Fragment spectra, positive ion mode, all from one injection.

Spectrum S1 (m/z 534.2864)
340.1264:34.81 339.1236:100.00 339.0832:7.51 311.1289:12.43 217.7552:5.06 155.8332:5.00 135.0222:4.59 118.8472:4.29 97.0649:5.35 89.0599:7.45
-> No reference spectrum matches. No formula scored well. Fragments with one fitting formula: 97.0649 C6H9O+, 89.0599 C4H9O2+. tR 362 s.

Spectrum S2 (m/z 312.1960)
312.1964:100.00[C20H26NO2+ precursor] 297.1726:3.21[C19H23NO2+•] 294.1860:8.04[C20H24NO+ loss of H2O] 284.2006:3.49 270.1838:3.36 270.1494:13.46[C17H20NO2+ loss of C3H6] 269.1403:3.64 190.1235:1.86[C12H16NO+] 123.0416:2.07 109.1013:4.28[C8H13+] 107.9670:6.40 97.0649:1.54[C6H9O+] 95.0853:1.91[C7H11+] 90.9764:4.11 61.9569:1.25
-> Ion C20H26NO2+, likely [M+H]+ of C20H25NO2; structure open. tR 429 s.
Possible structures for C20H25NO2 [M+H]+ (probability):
  CN(C)c1ccc(C=C2C(=O)C3CCC(C)(C2=O)C3(C)C)cc1 0.13
  CC1=CC(=O)C(C(C)C)=CC1=Nc1cc(C(C)C)c(O)cc1C 0.11
  not listed 0.76

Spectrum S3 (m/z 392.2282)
169.0869:15.33[C9H13O3+] 149.0238:62.21[C8H5O3+] 123.0807:41.04[C8H11O+] 121.1014:20.09[C9H13+] 115.0753:33.15[C6H11O2+] 113.0598:53.66[C6H9O2+] 111.0802:17.11[C7H11O+] 111.0442:13.60[C6H7O2+] 109.1015:22.45[C8H13+] 109.0649:26.93[C7H9O+] 101.0600:40.55[C5H9O2+] 99.0443:71.48[C5H7O2+] 97.0649:100.00[C6H9O+] 95.0858:34.08[C7H11+] 95.0491:15.41[C6H7O+] 85.0648:13.73[C5H9O+] 81.0703:14.50[C6H9+] 71.0495:15.25[C4H7O+] 69.0702:22.35[C5H9+] 59.0497:21.88[C3H7O+] 57.0340:13.89[C3H5O+] 55.0547:13.70[C4H7+]
-> Tentative composition C18H34NO8+. tR 447 s.

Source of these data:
Sample origin: Homo sapiens
Mass spectrometer: Q Exactive
Preparation in this study: Teeth powdered, extracted with MeOH:H2O:EtOAc (1:1:1) with internal standard, dried, resuspended in MeOH:H2O; Vanquish UHPLC C18 column, Q Exactive, positive mode DDA.
Treatment: hydrogen peroxide bleaching
Material: tooth crown (enamel and dentin)
Method: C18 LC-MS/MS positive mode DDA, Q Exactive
Study: phase 3 300 human teeth samples
Accession: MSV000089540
